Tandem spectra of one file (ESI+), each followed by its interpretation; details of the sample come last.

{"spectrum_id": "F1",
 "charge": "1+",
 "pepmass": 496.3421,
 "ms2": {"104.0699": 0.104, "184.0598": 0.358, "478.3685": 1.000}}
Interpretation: Ion formula probably C24H51NO7P+. This scan alone may not settle the call. Some main peaks are unassigned, so the spectrum may be mixed. Retention time: 7.8 min.

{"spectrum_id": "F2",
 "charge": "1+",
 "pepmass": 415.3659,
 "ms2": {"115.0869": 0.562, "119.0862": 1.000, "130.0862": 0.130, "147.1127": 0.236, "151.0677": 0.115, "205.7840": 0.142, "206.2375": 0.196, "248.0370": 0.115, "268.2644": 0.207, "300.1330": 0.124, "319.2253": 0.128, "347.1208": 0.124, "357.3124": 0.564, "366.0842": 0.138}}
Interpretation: By mass alone: 119.0862 C9H11+, 115.0869 C5H11N2O+. Ranked ion formulas (unconfirmed): C22H47N4O3+, score 0.08. Retention time: 8.0 min.

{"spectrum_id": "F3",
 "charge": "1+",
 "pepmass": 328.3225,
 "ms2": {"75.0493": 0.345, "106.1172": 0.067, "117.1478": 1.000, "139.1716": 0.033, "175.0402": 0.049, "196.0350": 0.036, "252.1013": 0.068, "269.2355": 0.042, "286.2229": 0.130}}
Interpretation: The ion is C20H42NO2+. Some main peaks are unassigned, so the spectrum may be mixed. Retention time: 7.8 min.

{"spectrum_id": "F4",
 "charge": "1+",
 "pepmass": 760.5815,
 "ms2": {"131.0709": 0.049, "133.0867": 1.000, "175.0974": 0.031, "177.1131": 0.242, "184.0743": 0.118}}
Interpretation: [M+NH4]+ of C38H78O13; a weak lead is CCCCCCCCCCCCCCOCCOCCOCCOCCOCCOCCOCCOCCOCCOCCOCCOCCO or something close to it. Class: Organooxygen compounds. Retention time: 7.9 min.
Assigned peaks: 184.0743 = C9H12O4+•; 177.1131 = C8H17O4+; 133.0867 = C6H13O3+; 131.0709 = C6H11O3+
Chance of each structure for C38H78O13 [M+NH4]+: CCCCCCCCCCCCCCOCCOCCOCCOCCOCCOCCOCCOCCOCCOCCOCCOCCO: 0.59; not listed: 0.41

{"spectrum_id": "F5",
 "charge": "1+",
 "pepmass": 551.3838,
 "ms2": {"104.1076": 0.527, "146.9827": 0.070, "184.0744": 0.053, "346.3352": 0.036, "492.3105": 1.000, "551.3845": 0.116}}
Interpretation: Ion formula probably C32H52N2NaO4+. Another ion of the same compound would help confirm this. Retention time: 7.8 min.
Assigned peaks: 551.3845 = precursor; 492.3105 = C29H43NNaO4+ (loss of C3H9N); 184.0744 = C10H11NNaO+; 104.1076 = C5H14NO+

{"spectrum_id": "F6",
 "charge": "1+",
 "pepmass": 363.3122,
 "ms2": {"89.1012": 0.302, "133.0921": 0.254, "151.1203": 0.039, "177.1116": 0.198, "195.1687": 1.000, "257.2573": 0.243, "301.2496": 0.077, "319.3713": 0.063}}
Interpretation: The ion is C20H43O5+. This scan alone may not settle the call. Some main peaks are unassigned, so the spectrum may be mixed. Retention time: 7.8 min.

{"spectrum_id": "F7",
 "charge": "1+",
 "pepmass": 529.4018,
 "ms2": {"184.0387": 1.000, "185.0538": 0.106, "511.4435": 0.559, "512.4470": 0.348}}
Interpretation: Ion formula probably C32H53N2O4+. This scan alone may not settle the call. Some main peaks are unassigned, so the spectrum may be mixed. Retention time: 7.7 min.

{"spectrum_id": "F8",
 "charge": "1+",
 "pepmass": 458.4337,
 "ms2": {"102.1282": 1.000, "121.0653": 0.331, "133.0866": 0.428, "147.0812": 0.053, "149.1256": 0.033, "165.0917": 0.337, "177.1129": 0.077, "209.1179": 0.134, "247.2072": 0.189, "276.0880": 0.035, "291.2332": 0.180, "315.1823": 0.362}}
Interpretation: By mass alone: 133.0866 C6H13O3+, 121.0653 C8H9O+, 102.1282 C6H16N+. Retention time: 8.0 min.

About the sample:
Organism or sample type: Homo sapiens
MS platform: LTQ Orbitrap Velos
Strain: HEK293T
Treatment: viral protein NSP7 plasmid
Material: cells
Time: 48 h
Title: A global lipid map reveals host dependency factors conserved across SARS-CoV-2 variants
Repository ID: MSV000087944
